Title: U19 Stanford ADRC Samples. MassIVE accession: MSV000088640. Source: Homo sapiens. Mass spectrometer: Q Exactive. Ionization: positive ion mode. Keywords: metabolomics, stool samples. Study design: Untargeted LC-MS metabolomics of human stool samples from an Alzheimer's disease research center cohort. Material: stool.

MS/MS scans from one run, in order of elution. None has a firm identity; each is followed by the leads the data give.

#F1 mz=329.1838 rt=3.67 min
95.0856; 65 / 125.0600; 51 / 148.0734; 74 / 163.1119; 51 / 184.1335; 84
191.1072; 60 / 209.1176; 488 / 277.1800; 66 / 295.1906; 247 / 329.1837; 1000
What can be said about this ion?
Best ion formula, uncertain: C17H26N2NaO3+. This ion alone may not settle the call.

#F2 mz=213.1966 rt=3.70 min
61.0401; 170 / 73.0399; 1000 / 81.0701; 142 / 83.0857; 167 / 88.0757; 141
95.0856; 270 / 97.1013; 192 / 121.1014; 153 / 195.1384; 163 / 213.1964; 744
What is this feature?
Fragment formulas: 97.1013 C7H13+, 95.0856 C7H11+, 83.0857 C6H11+, 73.0399 C2H5N2O+. Ion C12H25N2O+, likely [M+H]+ of C12H24N2O; structure open.

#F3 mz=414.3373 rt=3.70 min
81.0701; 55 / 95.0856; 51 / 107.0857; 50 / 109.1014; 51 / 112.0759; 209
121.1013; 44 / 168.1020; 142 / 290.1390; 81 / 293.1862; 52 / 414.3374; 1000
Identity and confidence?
Main product ions: 168.1020 C9H14NO2+, 112.0759 C6H10NO+, 109.1014 C8H13+, 81.0701 C6H9+. Best ion formula, uncertain: C27H44NO2+.
Chance of each structure for C27H43NO2 [M+H]+: CC1C=CC2(NC1)OC1CC3C4CCC5CC(O)CCC5(C)C4CCC3(C)C1C2C (in silico): 0.07; CC1CN=C(C(=O)C(C)C2CCC3C4CCC5CC(O)CCC5(C)C4CCC23C)C1: 0.05; CC1CNC2=C(C1)OC1CC3C4CCC5CC(O)CCC5(C)C4CCC3(C)C1C2C: 0.04; something else: 0.84

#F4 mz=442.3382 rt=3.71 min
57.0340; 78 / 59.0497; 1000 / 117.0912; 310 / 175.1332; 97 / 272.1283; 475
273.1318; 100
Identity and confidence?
Fragment formulas: 175.1332 C9H19O3+, 117.0912 C6H13O2+, 59.0497 C3H7O+, 57.0340 C3H5O+. [M+NH4]+ of C21H44O8, probably PPG (7), CC(O)COC(C)COC(C)COC(C)COC(C)COC(C)COC(C)CO.
Chance of each structure for C21H44O8 [M+NH4]+: PPG (7), CC(O)COC(C)COC(C)COC(C)COC(C)COC(C)COC(C)CO: 0.84; something else: 0.16

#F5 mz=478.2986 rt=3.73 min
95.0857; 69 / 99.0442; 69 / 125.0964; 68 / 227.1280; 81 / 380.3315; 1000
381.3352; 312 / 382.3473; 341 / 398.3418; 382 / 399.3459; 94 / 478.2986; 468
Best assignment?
Losses from the precursor: SO3 to 398.3418. Fragment formulas: 398.3418 C27H44NO+, 380.3315 C27H42N+. Best ion formula, uncertain: C27H44NO4S+.

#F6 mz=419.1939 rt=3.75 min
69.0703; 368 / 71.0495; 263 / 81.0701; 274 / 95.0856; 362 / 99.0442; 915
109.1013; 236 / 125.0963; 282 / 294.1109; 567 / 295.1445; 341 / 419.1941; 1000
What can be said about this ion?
Best ion formula, uncertain: C23H28N2NaO4+. This ion alone may not settle the call.

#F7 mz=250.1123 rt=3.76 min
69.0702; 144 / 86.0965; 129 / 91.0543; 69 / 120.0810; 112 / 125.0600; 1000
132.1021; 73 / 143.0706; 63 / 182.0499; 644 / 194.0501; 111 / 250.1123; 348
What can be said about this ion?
Losses from the precursor: C4H8 to 194.0501, C5H8 to 182.0499. The ion is C11H16N5S+. This scan alone may not settle the call.

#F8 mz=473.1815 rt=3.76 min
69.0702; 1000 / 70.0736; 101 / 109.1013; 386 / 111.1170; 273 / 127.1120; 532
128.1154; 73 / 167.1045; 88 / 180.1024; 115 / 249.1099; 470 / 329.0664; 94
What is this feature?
Ion C20H34NaO9S+, likely [M+Na]+ of C20H34O9S; structure open.

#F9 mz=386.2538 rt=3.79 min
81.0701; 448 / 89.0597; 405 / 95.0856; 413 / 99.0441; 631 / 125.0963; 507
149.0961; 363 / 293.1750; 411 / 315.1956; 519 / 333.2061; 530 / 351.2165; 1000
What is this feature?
Losses from the precursor: H2O + NH3 to 351.2165. Fragment formulas: 351.2165 C20H31O5+, 333.2061 C20H29O4+, 315.1956 C20H27O3+, 125.0963 C8H13O+, 99.0441 C5H7O2+, 81.0701 C6H9+. Best ion formula, uncertain: C20H36NO6+.

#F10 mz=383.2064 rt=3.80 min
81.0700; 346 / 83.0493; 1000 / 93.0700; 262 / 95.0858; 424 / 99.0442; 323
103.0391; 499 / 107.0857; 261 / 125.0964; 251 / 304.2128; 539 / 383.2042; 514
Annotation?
By mass alone: 125.0964 C8H13O+, 107.0857 C8H11+, 103.0391 C4H7O3+, 99.0442 C5H7O2+, 95.0858 C7H11+, 93.0700 C7H9+, 83.0493 C5H7O+, 81.0700 C6H9+. Formula: undetermined. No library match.

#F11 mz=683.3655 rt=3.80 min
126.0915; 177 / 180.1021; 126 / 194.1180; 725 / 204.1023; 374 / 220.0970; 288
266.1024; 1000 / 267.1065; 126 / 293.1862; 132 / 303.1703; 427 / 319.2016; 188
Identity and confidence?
By mass alone: 126.0915 C7H12NO+. Formula: undetermined. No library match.

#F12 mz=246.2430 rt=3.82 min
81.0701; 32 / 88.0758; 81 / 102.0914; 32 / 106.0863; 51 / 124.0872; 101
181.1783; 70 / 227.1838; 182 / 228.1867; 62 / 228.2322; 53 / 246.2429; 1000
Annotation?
Losses from the precursor: H2O to 228.2322. Fragments: 228.2322 C14H30NO+, 81.0701 C6H9+. The ion is C14H32NO2+.

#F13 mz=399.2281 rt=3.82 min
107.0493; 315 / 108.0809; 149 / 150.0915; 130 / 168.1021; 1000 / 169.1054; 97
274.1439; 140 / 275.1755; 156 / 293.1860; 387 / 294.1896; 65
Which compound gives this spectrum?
Ion C23H31N2O4+, likely [M+H]+ of C23H30N2O4; structure open.

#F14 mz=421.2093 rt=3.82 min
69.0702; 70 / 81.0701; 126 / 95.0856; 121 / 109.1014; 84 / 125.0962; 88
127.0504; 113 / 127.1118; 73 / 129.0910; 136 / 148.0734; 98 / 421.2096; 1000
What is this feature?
Ion C23H30N2NaO4+, likely [M+Na]+ of C23H30N2O4; structure open. This ion alone may not settle the call.

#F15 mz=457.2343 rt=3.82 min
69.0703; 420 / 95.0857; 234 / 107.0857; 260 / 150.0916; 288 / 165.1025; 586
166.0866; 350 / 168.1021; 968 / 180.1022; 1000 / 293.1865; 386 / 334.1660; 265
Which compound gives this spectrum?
Best ion formula, uncertain: C25H33N2O6+. This scan alone may not settle the call.

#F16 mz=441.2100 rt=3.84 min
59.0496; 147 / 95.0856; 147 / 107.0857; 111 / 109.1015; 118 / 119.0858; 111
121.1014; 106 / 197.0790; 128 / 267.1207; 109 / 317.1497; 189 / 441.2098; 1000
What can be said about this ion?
Ion C20H34NaO9+, likely [M+Na]+ of C20H34O9; structure open. This scan alone may not settle the call.

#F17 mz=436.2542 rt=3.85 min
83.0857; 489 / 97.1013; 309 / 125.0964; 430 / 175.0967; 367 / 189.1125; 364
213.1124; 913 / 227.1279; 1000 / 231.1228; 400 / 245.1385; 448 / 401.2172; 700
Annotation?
Losses from the precursor: H2O + NH3 to 401.2172. Fragment formulas: 401.2172 C20H33O8+, 227.1279 C12H19O4+, 213.1124 C11H17O4+, 83.0857 C6H11+. Best ion formula, uncertain: C20H38NO9+.

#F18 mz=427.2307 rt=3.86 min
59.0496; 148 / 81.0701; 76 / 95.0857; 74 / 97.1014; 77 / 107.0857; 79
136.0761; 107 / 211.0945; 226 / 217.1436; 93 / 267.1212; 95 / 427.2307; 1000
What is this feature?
Best ion formula, uncertain: C20H36NaO8+.

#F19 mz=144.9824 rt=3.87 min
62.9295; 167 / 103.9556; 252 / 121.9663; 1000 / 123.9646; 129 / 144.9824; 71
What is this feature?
Reads as inorganic or metal-containing ion.

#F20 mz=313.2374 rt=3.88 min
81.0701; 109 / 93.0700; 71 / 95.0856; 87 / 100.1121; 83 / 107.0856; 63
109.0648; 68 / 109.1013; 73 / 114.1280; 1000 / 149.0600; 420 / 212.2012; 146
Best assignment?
Fragments: 149.0600 C9H9O2+, 109.1013 C8H13+, 95.0856 C7H11+, 81.0701 C6H9+. Ion C18H33O4+, likely [M+H]+ of C18H32O4; structure open. Much of the strong signal is not assigned to this ion.

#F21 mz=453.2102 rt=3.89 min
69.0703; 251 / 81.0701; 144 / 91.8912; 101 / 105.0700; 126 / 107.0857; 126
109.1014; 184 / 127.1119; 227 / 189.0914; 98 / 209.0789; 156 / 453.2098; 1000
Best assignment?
By mass alone: 127.1119 C8H15O+, 109.1014 C8H13+, 107.0857 C8H11+, 105.0700 C8H9+, 81.0701 C6H9+, 69.0703 C5H9+. Formula: undetermined. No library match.

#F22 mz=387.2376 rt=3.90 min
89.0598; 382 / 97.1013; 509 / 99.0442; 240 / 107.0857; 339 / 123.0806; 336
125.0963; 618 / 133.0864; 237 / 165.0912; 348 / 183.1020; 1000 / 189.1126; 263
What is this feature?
Best ion formula, uncertain: C20H35O7+. This ion alone may not settle the call.

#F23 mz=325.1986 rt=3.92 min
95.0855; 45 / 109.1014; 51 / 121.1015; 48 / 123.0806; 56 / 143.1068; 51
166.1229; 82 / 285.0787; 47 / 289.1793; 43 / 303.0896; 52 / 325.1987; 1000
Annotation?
Ion C16H30NaO5+, likely [M+Na]+ of C16H30O5; structure open. This ion alone may not settle the call.

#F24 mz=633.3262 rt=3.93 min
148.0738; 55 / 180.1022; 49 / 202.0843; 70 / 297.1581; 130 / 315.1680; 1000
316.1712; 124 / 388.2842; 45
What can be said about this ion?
Ion C33H46N4NaO7+, likely [M+Na]+ of C33H46N4O7; structure open. This ion alone may not settle the call.

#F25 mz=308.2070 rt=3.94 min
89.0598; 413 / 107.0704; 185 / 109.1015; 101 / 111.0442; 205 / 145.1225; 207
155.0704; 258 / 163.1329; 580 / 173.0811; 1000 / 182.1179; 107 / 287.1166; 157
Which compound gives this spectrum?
Main product ions: 163.1329 C8H19O3+, 155.0704 C8H11O3+, 145.1225 C8H17O2+, 89.0598 C4H9O2+. The ion is C14H30NO6+.

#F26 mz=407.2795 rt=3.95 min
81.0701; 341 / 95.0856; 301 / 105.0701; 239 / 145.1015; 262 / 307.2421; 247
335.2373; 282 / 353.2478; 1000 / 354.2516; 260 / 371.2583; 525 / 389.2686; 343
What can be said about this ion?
Losses from the precursor: H2O to 389.2686, 2 H2O to 371.2583, 3 H2O to 353.2478. Main product ions: 371.2583 C24H35O3+, 353.2478 C24H33O2+. Ion C24H39O5+, likely [M+H]+ of C24H38O5; structure open.
Chance of each structure for C24H38O5 [M+H]+: CC(CCC(=O)O)C1CCC2C3C(=O)C(O)C4CC(O)CCC4(C)C3CCC12C: 0.05; 3alpha,12beta-Dihydroxy-11-oxo-5beta-cholan-24-oic Acid, CC(CCC(=O)O)C1CCC2C3CCC4CC(O)CCC4(C)C3C(=O)C(O)C12C: 0.04; CC(CCC(=O)O)C1CCC2C3C(=O)CC4CC(O)CCC4(C)C3C(O)CC12C: 0.03; CC12CCC(O)CC1C(=O)CC1C2CCC2(C)C(C(CO)CCC(=O)O)CCC12 (in silico): 0.03; something else: 0.85

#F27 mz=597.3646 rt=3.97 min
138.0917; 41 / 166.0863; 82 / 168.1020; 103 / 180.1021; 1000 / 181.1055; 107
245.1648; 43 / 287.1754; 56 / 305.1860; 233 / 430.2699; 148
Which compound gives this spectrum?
Assigned ions: 430.2699 C24H36N3O4+, 305.1860 C17H25N2O3+, 287.1754 C17H23N2O2+, 180.1021 C10H14NO2+, 168.1020 C9H14NO2+, 166.0863 C9H12NO2+. Tentatively Stercobilinogen, CCC1C(=O)NC(Cc2[nH]c(Cc3[nH]c(CC4NC(=O)C(C)C4CC)c(C)c3CCC(=O)O)c(CCC(=O)O)c2C)C1C (C33H48N4O6, [M+H]+). Likely class: Tetrapyrroles and derivatives.
Chance of each structure for C33H48N4O6 [M+H]+: Stercobilinogen, CCC1C(=O)NC(Cc2[nH]c(Cc3[nH]c(CC4NC(=O)C(C)C4CC)c(C)c3CCC(=O)O)c(CCC(=O)O)c2C)C1C: 0.60; something else: 0.40

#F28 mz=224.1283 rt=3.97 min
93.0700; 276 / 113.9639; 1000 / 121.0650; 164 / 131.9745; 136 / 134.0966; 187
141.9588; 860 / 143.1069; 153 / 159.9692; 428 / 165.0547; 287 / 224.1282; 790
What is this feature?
Losses from the precursor: C3H9N to 165.0547. The ion is C12H18NO3+. This scan alone may not settle the call. Much of the strong signal is not assigned to this ion.

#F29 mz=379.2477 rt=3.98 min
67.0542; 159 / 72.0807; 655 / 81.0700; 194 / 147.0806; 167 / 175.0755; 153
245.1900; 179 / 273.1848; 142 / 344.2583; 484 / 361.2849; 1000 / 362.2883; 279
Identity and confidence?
By mass alone: 81.0700 C6H9+, 72.0807 C4H10N+, 67.0542 C5H7+. Formula: undetermined. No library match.

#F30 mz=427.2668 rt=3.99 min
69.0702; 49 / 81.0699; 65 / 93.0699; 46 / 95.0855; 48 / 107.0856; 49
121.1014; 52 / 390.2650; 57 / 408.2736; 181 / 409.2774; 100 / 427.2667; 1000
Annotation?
The ion is C21H40NaO7+. This ion alone may not settle the call.

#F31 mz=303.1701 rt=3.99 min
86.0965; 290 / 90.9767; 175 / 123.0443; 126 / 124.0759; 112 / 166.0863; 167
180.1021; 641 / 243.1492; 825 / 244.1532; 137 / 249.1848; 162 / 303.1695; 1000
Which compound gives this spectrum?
Losses from the precursor: C2H4O2 to 243.1492. Ion C17H23N2O3+, likely [M+H]+ of C17H22N2O3; structure open. This scan alone may not settle the call.
Chance of each structure for C17H22N2O3 [M+H]+: CCC1=C(C)C(=O)NC1=Cc1[nH]c(C)c(CCC(=O)O)c1C: 0.23; something else: 0.77

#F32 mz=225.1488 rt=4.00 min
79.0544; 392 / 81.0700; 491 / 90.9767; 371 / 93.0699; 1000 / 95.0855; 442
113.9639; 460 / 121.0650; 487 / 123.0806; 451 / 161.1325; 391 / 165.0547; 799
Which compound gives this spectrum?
Losses from the precursor: CH2O2 + H2O to 161.1325. Fragments: 123.0806 C8H11O+, 121.0650 C8H9O+, 95.0855 C7H11+, 93.0699 C7H9+, 81.0700 C6H9+, 79.0544 C6H7+. Ion C13H21O3+, likely [M+H]+ of C13H20O3; structure open.

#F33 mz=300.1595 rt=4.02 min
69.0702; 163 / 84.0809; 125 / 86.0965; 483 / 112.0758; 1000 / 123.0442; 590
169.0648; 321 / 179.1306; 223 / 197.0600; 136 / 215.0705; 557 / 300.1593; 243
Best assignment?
Peaks explained: 215.0705 C13H11O3+, 169.0648 C12H9O+, 123.0442 C7H7O2+, 112.0758 C6H10NO+, 86.0965 C5H12N+, 69.0702 C5H9+. Tentatively O=C(C=CC=CC=Cc1ccc(O)c(O)c1)N1CCCCC1 (C18H21NO3, [M+H]+).
Chance of each structure for C18H21NO3 [M+H]+: O=C(C=CC=CC=Cc1ccc(O)c(O)c1)N1CCCCC1: 0.54; something else: 0.46

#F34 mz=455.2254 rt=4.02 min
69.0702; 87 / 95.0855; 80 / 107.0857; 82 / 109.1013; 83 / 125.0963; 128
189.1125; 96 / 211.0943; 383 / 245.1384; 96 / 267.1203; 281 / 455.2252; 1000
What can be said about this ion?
Main product ions: 267.1203 C12H20NaO5+, 211.0943 C9H16NaO4+, 125.0963 C8H13O+. Best ion formula, uncertain: C21H36NaO9+.
